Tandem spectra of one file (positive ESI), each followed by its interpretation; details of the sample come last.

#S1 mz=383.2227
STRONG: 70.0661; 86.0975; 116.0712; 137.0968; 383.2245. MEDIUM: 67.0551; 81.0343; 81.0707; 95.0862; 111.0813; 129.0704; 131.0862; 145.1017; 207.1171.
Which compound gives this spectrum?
Fragments with one fitting formula: 145.1017 C11H13+, 137.0968 C9H13O+, 131.0862 C10H11+, 129.0704 C10H9+, 116.0712 C5H10NO2+, 111.0813 C7H11O+, 95.0862 C7H11+. Formula: undetermined. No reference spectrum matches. RT 11.0 min.

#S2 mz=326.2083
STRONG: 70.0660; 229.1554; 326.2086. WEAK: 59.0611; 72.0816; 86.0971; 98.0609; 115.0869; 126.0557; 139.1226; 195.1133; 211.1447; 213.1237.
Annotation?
Tentatively Pro-Pro-Ile, CCC(C)C(NC(=O)C1CCCN1C(=O)C1CCCN1)C(=O)O or a related isomer (C16H27N3O4, [M+H]+). Class: Polypeptides. (p = 0.52). RT 11.0 min.
Assigned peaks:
- 59.0611: C2H7N2+
- 70.0660: C4H8N+
- 72.0816: C4H10N+
- 86.0971: C5H12N+
- 98.0609: C5H8NO+
- 115.0869: C5H11N2O+
- 126.0557: C6H8NO2+
- 139.1226: C8H15N2+
- 195.1133: C10H15N2O2+
- 211.1447: C11H19N2O2+
- 213.1237: C10H17N2O3+
- 229.1554: C11H21N2O3+ (C5H7NO lost)
- 326.2086: C16H28N3O4+ (precursor)
Chance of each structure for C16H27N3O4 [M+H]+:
- Pro-Pro-Ile, CCC(C)C(NC(=O)C1CCCN1C(=O)C1CCCN1)C(=O)O (0.05)
- Pro-Pro-Leu, CC(C)CC(NC(=O)C1CCCN1C(=O)C1CCCN1)C(=O)O (0.05)
- none of these (0.90)

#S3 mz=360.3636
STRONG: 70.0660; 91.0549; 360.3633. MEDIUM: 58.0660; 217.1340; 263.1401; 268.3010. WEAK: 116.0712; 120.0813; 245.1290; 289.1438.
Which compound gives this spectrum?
Composition C25H46N+; not identified further. This scan alone may not settle the call. (p = 0.92). RT 11.0 min.
Assigned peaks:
- 58.0660: C3H8N+
- 70.0660: C4H8N+
- 91.0549: C7H7+
- 120.0813: C8H10N+
- 268.3010: C18H38N+ (C7H8 lost)
- 360.3633: C25H46N+ (precursor)

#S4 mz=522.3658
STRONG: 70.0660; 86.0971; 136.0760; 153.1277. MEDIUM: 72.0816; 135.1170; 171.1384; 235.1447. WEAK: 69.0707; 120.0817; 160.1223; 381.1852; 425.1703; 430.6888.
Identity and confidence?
Fragments with one fitting formula: 171.1384 C10H19O2+, 153.1277 C10H17O+, 136.0760 C8H10NO+, 135.1170 C10H15+, 120.0817 C8H10N+, 86.0971 C5H12N+. Formula: undetermined. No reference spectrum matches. RT 11.0 min.

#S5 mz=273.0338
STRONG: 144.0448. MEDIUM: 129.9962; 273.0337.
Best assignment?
Likely Indolokine A5, O=C(O)c1csc(C(=O)c2c[nH]c3ccccc23)n1 (C13H8N2O3S, [M+H]+). Class: Indoles and derivatives. (p = 0.73). RT 11.1 min.
Assigned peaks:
- 129.9962: C4H4NO2S+ from *c1nc(C(=O)O)cs1
- 144.0448: C9H6NO+ from *C(=O)c1c[nH]c2ccccc12
- 273.0337: C13H9N2O3S+ (precursor)
Chance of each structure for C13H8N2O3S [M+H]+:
- Indolokine A5, O=C(O)c1csc(C(=O)c2c[nH]c3ccccc23)n1 (0.73)
- 1H-indole-3-carbonyl 1,3-thiazole-4-carboxylate, O=C(OC(=O)c1c[nH]c2ccccc12)c1cscn1 (0.03)
- none of these (0.24)

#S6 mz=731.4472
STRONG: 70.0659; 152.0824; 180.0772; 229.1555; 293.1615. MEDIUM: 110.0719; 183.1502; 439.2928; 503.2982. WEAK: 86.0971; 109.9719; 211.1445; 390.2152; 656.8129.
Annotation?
Fragments with one fitting formula: 152.0824 C7H10N3O+, 110.0719 C5H8N3+, 86.0971 C5H12N+. Formula: undetermined. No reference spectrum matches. RT 11.1 min.

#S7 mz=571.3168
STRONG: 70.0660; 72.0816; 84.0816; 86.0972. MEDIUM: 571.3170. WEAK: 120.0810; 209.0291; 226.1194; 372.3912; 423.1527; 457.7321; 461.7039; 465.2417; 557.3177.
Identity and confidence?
Fragments with one fitting formula: 120.0810 C8H10N+, 86.0972 C5H12N+, 84.0816 C5H10N+. Formula: undetermined. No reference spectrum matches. RT 11.1 min.

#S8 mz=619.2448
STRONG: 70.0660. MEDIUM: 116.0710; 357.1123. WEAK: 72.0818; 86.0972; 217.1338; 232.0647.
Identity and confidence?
Likely formula C29H38N4O9S ([M+H]+, ion C29H39N4O9S+). Class: Carboxylic acids and derivatives. (p = 0.82). RT 11.2 min.
Assigned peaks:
- 70.0660: C4H8N+
- 72.0818: C4H10N+
- 86.0972: C5H12N+
- 116.0710: C5H10NO2+
- 217.1338: C13H17N2O+
- 232.0647: C9H14NO4S+
- 357.1123: C15H21N2O6S+

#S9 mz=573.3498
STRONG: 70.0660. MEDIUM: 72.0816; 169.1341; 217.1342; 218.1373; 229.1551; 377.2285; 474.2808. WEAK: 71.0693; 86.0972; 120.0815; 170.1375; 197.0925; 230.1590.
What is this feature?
Tentatively CC(C)CC(NC(=O)C(Cc1ccccc1)NC(=O)C1CCCN1C(=O)C1CCCN1C(=O)C(N)C(C)C)C(=O)O or a related isomer (C30H45N5O6, [M+H]+). Class: Polypeptides. What was isolated is the M+1 isotope of that ion. (p = 0.51). RT 11.2 min.

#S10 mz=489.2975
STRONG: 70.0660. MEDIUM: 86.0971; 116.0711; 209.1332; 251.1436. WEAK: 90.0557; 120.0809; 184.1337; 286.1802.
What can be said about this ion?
Fragments with one fitting formula: 116.0711 C5H10NO2+, 86.0971 C5H12N+. Formula: undetermined. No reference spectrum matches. RT 11.2 min.

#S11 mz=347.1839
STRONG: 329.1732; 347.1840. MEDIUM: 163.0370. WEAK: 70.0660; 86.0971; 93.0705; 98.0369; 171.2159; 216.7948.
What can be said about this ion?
Losses from the precursor: H2O to 329.1732. Fragments with one fitting formula: 86.0971 C5H12N+. Formula: undetermined. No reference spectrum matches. RT 11.2 min.

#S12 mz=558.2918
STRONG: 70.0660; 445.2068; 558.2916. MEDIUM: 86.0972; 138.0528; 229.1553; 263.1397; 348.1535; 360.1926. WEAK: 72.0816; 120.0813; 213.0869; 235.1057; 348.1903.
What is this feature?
Likely formula C28H39N5O7 ([M+H]+, ion C28H40N5O7+). This scan alone may not settle the call. (p = 0.77). RT 11.2 min.
Assigned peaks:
- 70.0660: C4H8N+
- 72.0816: C4H10N+
- 86.0972: C5H12N+
- 120.0813: C8H10N+
- 213.0869: C9H13N2O4+
- 229.1553: C11H21N2O3+
- 263.1397: C14H19N2O3+
- 348.1535: C12H22N5O7+
- 360.1926: C19H26N3O4+
- 558.2916: C28H40N5O7+ (precursor)

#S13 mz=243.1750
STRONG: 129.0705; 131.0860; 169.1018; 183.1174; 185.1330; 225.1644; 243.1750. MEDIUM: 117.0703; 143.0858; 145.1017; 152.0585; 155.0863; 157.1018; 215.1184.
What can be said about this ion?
Losses from the precursor: H2O to 225.1644. Fragments with one fitting formula: 169.1018 C13H13+, 157.1018 C12H13+, 155.0863 C12H11+, 145.1017 C11H13+, 143.0858 C11H11+, 131.0860 C10H11+, 129.0705 C10H9+, 117.0703 C9H9+. Formula: undetermined. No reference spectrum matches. RT 11.2 min.

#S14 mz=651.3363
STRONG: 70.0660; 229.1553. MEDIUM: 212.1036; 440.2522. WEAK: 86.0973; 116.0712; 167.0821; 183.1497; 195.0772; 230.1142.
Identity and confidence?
Fragments with one fitting formula: 167.0821 C8H11N2O2+, 116.0712 C5H10NO2+. Formula: undetermined. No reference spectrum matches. RT 11.2 min.

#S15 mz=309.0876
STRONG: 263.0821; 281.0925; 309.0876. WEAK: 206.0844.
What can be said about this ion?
Likely Flazin, O=C(O)c1cc2c([nH]c3ccccc32)c(-c2ccc(CO)o2)n1 (C17H12N2O4, [M+H]+). (p = 0.76). RT 11.3 min.
Assigned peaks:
- 263.0821: C16H11N2O2+ (CH2O2 lost)
- 281.0925: C16H13N2O3+ (CO lost)
- 309.0876: C17H13N2O4+ (precursor)
Chance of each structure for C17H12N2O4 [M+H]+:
- Flazin, O=C(O)c1cc2c([nH]c3ccccc32)c(-c2ccc(CO)o2)n1 (0.76)
- none of these (0.24)

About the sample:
Species: Bacillus amyloliquefaciens
Acquired on: Q Exactive
Preparation in this study: Strains cultured, extracted and analyzed by LC-MS/MS on a Q Exactive.
Sample: strain: GZYCT-4
Title: Tiny Earth JGI strains Batch 1
